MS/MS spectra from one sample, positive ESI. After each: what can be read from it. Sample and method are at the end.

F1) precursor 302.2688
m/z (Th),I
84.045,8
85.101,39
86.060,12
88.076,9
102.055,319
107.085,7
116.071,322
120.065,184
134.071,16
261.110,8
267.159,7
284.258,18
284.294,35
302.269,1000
[M+H]+ of C17H35NO3; a weak lead is CCCCCCCCCCCCCNC(C(=O)O)C(C)O or something close to it. Class: Carboxylic acids and derivatives. Confidence 0.59. Retention 548 s.
Candidates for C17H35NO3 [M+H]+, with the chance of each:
  CCCCCCCCCCCCCNC(C(=O)O)C(C)O 0.59
  something else 0.41
Peaks:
  302.269: C17H36NO3+ (precursor)
  284.258: C17H34NO2+ (H2O lost)
  120.065: C4H10NO3+
  116.071: C5H10NO2+
  102.055: C4H8NO2+
  85.101: C6H13+

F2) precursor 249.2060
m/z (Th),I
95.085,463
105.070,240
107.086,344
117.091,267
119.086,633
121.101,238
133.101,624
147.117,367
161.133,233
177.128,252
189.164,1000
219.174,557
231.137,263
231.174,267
Best ion formula, uncertain: C13H29O4+. A better scan would help confirm this. Retention 574 s.

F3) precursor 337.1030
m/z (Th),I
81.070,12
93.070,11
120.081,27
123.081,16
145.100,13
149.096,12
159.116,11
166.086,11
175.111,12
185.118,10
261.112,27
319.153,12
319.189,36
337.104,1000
By mass alone: 159.116 C12H15+, 149.096 C10H13O+, 145.100 C11H13+, 123.081 C8H11O+, 120.081 C8H10N+, 93.070 C7H9+, 81.070 C6H9+. Possible markers: 120.081 (phenylalanine immonium). Formula: undetermined. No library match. Retention 535 s.

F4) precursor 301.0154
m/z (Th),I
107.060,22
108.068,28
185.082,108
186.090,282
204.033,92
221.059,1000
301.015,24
Mass differences fit SO3 to 221.059. Tentative formulas, best first: C10H10ClN4O3S+ 0.34. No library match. Retention 583 s.

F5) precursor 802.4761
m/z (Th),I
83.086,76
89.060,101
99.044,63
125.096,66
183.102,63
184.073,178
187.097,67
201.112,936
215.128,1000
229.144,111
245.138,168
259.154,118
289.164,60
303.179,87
C37H72NO17+; most likely C37H68O17 as [M+NH4]+. No structure assigned. Class: Carboxylic acids and derivatives. Confidence 0.78. Retention 563 s.
Candidates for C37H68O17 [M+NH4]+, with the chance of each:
  O=C(O)CCCCCCCC(=O)OCCOCCOCCOCCOCCOCCOCCOCCOCCOCCOC(=O)CCCCCCC(=O)O (in silico) 0.20
  something else 0.80
Peaks:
  303.179: C15H27O6+
  289.164: C14H25O6+
  259.154: C13H23O5+
  245.138: C12H21O5+
  229.144: C12H21O4+
  215.128: C11H19O4+
  201.112: C10H17O4+
  187.097: C9H15O4+
  184.073: C9H12O4+•
  183.102: C10H15O3+
  125.096: C8H13O+
  99.044: C5H7O2+
  89.060: C4H9O2+
  83.086: C6H11+

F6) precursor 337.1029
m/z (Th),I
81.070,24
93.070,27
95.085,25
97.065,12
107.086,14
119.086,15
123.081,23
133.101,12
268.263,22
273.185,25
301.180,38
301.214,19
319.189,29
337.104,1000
Best ion formula, uncertain: C18H18NaO5+. A better scan would help confirm this. Confidence 0.82. Retention 565 s.
Candidates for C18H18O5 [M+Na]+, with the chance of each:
  COc1cc(O)c(C(=O)C=Cc2ccccc2OC)c(OC)c1 0.10
  2'-hydroxy-2,5,6'-trimethoxychalcone, COc1ccc(OC)c(C=CC(=O)c2c(O)cccc2OC)c1 0.04
  something else 0.86
Peaks:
  337.104: C18H18NaO5+ (precursor)
  133.101: C10H13+
  123.081: C8H11O+
  119.086: C9H11+
  107.086: C8H11+
  97.065: C6H9O+
  95.085: C7H11+
  93.070: C7H9+
  81.070: C6H9+

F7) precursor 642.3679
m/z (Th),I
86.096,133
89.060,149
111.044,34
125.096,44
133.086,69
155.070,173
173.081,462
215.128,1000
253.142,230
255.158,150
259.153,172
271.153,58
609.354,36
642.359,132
Best ion formula, uncertain: C29H56NO14+. Confidence 0.51. Retention 541 s.
Peaks:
  271.153: C14H23O5+
  259.153: C13H23O5+
  255.158: C14H23O4+
  253.142: C14H21O4+
  215.128: C11H19O4+
  173.081: C8H13O4+
  155.070: C8H11O3+
  133.086: C6H13O3+
  125.096: C8H13O+
  89.060: C4H9O2+
  86.096: C5H12N+

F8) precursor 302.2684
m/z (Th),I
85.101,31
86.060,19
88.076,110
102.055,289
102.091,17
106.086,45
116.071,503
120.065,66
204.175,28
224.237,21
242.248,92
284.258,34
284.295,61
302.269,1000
[M+H]+ of C17H35NO3; probably CCCCCCCCCCCCCNC(C(=O)O)C(C)O or a near isomer. Confidence 0.70. Retention 542 s.
Candidates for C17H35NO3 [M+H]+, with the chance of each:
  CCCCCCCCCCCCCNC(C(=O)O)C(C)O 0.70
  something else 0.30
Peaks:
  302.269: C17H36NO3+ (precursor)
  284.258: C17H34NO2+ (H2O lost)
  242.248: C15H32NO+ (C2H4O2 lost)
  224.237: C15H30N+ (C2H6O3 lost)
  204.175: C14H22N+ (C3H14O3 lost)
  120.065: C4H10NO3+
  116.071: C5H10NO2+
  106.086: C4H12NO2+
  102.055: C4H8NO2+
  88.076: C4H10NO+
  85.101: C6H13+

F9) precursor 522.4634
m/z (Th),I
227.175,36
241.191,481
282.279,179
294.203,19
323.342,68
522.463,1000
Tentative formulas, best first: C31H60N3O3+ 0.65. Top candidate: [M+H]+ of C31H59N3O3. If C31H60N3O3+: fragments: 323.342 C21H43N2+, 282.279 C18H36NO+, 241.191 C13H25N2O2+, 227.175 C12H23N2O2+. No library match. Retention 604 s.

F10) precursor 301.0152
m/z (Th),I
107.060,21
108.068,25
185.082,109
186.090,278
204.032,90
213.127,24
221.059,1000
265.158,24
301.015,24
Mass differences fit SO3 to 221.059. Tentative formulas, best first: C10H10ClN4O3S+ 0.35. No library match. Retention 594 s.

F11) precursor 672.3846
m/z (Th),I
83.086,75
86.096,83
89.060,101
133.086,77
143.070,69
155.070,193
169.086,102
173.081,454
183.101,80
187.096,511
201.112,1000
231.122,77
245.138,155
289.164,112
By mass alone: 89.060 C4H9O2+, 86.096 C5H12N+, 83.086 C6H11+. Tentative formulas, best first: C34H59NO10P+ 0.11. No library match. Retention 519 s.

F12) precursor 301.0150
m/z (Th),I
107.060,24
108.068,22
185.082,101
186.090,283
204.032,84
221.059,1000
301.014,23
Mass differences fit SO3 to 221.059. Tentative formulas, best first: C10H10ClN4O3S+ 0.25. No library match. Retention 576 s.

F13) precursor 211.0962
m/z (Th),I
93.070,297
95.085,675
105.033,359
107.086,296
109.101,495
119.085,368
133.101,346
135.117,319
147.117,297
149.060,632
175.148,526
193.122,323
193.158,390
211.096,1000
[M+H]+ of C11H14O4; a weak lead is 2-(2-Hydroxyethoxy)ethyl benzoate, O=C(OCCOCCO)c1ccccc1 or something close to it. Class: Benzene and substituted derivatives. Confidence 0.51. Retention 596 s.
Candidates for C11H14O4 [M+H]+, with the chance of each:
  2-(2-Hydroxyethoxy)ethyl benzoate, O=C(OCCOCCO)c1ccccc1 0.36
  something else 0.64
Peaks:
  211.096: C11H15O4+ (precursor)
  149.060: C9H9O2+ (C2H6O2 lost)
  133.101: C10H13+ (CH2O4 lost)
  119.085: C9H11+ (C2H4O4 lost)
  109.101: C8H13+
  107.086: C8H11+
  105.033: C7H5O+
  95.085: C7H11+
  93.070: C7H9+

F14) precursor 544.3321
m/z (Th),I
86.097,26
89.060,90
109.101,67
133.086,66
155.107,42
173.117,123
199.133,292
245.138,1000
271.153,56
Tentative formulas, best first: C24H50NO12+ 0.70; C28H50NO7S+ 0.17. Top candidate: [M+NH4]+ of C24H46O12. If C24H50NO12+: assigned ions: 271.153 C14H23O5+, 245.138 C12H21O5+, 199.133 C11H19O3+, 173.117 C9H17O3+, 155.107 C9H15O2+, 133.086 C6H13O3+, 109.101 C8H13+, 89.060 C4H9O2+. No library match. Retention 493 s.

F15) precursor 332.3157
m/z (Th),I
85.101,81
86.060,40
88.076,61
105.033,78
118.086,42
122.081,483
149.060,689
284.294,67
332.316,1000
Best ion formula, uncertain: C19H42NO3+. Retention 553 s.

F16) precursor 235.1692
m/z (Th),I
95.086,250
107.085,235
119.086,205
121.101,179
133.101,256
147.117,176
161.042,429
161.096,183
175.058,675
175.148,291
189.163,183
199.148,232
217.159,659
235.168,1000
Ion formula C15H23O2+; adduct and structure open. Confidence 1.00. Retention 598 s.
Peaks:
  235.168: C15H23O2+ (precursor)
  217.159: C15H21O+ (H2O lost)
  199.148: C15H19+ (2 H2O lost)
  189.163: C14H21+ (CH2O2 lost)
  175.148: C13H19+ (C2H4O2 lost)
  161.096: C11H13O+ (C4H10O lost)
  147.117: C11H15+ (C4H8O2 lost)
  133.101: C10H13+
  121.101: C9H13+
  119.086: C9H11+
  107.085: C8H11+
  95.086: C7H11+

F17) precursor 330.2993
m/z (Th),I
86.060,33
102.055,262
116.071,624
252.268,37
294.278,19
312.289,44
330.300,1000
[M+H]+ of C19H39NO3; a weak lead is CCCCCCCCCCCCCCCNC(C(=O)O)C(C)O or something close to it. Confidence 0.52. Retention 573 s.
Candidates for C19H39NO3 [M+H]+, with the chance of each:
  CCCCCCCCCCCCCCCNC(C(=O)O)C(C)O 0.52
  something else 0.48
Peaks:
  330.300: C19H40NO3+ (precursor)
  312.289: C19H38NO2+ (H2O lost)
  252.268: C17H34N+ (C2H6O3 lost)
  116.071: C5H10NO2+
  102.055: C4H8NO2+
  86.060: C4H8NO+

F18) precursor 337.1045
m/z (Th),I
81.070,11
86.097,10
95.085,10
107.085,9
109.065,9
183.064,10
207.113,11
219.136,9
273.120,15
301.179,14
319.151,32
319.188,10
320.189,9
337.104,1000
By mass alone: 109.065 C7H9O+, 107.085 C8H11+, 95.085 C7H11+, 86.097 C5H12N+, 81.070 C6H9+. Possible markers: 86.097 (leucine or isoleucine immonium). Formula: undetermined. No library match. Retention 493 s.

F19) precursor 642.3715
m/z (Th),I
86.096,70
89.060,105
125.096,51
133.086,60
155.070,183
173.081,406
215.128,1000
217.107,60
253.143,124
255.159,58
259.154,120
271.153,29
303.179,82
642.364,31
Best ion formula, uncertain: C29H56NO14+. Confidence 0.51. Retention 540 s.
Peaks:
  642.364: C29H56NO14+ (precursor)
  303.179: C15H27O6+
  259.154: C13H23O5+
  255.159: C14H23O4+
  253.143: C14H21O4+
  217.107: C10H17O5+
  215.128: C11H19O4+
  173.081: C8H13O4+
  155.070: C8H11O3+
  133.086: C6H13O3+
  125.096: C8H13O+
  89.060: C4H9O2+
  86.096: C5H12N+

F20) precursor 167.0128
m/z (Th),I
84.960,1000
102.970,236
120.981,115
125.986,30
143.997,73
Reads as inorganic or metal-containing ion. Confidence 0.80. Retention 567 s.

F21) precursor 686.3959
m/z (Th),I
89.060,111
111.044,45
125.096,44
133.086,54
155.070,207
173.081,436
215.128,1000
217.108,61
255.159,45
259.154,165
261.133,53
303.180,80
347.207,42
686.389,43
C31H60NO15+; most likely C31H56O15 as [M+NH4]+. No structure assigned. Confidence 0.78. Retention 539 s.
Peaks:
  686.389: C31H60NO15+ (precursor)
  347.207: C17H31O7+
  303.180: C15H27O6+
  261.133: C12H21O6+
  259.154: C13H23O5+
  255.159: C14H23O4+
  217.108: C10H17O5+
  215.128: C11H19O4+
  173.081: C8H13O4+
  155.070: C8H11O3+
  133.086: C6H13O3+
  125.096: C8H13O+
  111.044: C6H7O2+
  89.060: C4H9O2+

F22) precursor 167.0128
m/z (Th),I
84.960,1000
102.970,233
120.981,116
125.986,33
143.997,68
Reads as inorganic or metal-containing ion. Confidence 0.80. Retention 583 s.

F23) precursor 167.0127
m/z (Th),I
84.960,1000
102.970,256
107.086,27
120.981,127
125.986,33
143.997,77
Reads as inorganic or metal-containing ion. Confidence 0.80. Retention 541 s.

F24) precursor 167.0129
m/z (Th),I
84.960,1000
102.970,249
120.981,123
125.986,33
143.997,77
Reads as inorganic or metal-containing ion. Confidence 0.80. Retention 589 s.

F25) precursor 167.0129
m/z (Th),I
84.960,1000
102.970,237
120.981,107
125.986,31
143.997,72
Reads as inorganic or metal-containing ion. Confidence 0.80. Retention 597 s.

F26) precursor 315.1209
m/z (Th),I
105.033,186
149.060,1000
Tentatively Diethylene glycol dibenzoate, O=C(OCCOCCOC(=O)c1ccccc1)c1ccccc1 (C18H18O5, [M+H]+). Class: Benzene and substituted derivatives. Confidence 0.60. Retention 507 s.
Candidates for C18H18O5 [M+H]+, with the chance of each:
  Diethylene glycol dibenzoate, O=C(OCCOCCOC(=O)c1ccccc1)c1ccccc1 0.60
  something else 0.40
Peaks:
  149.060: C9H9O2+
  105.033: C7H5O+

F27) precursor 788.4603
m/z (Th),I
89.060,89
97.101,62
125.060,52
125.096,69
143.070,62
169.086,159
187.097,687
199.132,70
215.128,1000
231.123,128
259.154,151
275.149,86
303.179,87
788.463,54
By mass alone: 125.060 C7H9O2+, 97.101 C7H13+, 89.060 C4H9O2+. Formula: undetermined. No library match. Retention 549 s.

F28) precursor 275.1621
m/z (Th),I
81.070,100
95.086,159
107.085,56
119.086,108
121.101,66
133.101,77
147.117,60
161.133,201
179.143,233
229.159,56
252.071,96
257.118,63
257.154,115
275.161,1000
Best ion formula, uncertain: C15H24NaO3+. Confidence 0.59. Retention 575 s.
Peaks:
  275.161: C15H24NaO3+ (precursor)
  179.143: C12H19O+ (C3H5NaO2 lost)
  161.133: C12H17+
  147.117: C11H15+
  133.101: C10H13+
  121.101: C9H13+
  119.086: C9H11+
  107.085: C8H11+
  95.086: C7H11+
  81.070: C6H9+

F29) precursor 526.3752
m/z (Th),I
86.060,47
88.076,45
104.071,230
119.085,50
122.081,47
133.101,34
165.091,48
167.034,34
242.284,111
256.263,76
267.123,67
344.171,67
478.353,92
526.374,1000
By mass alone: 133.101 C10H13+, 122.081 C4H12NO3+, 119.085 C9H11+, 104.071 C4H10NO2+, 88.076 C4H10NO+, 86.060 C4H8NO+. Tentative formulas, best first: C29H52NO7+ 0.37. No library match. Retention 586 s.
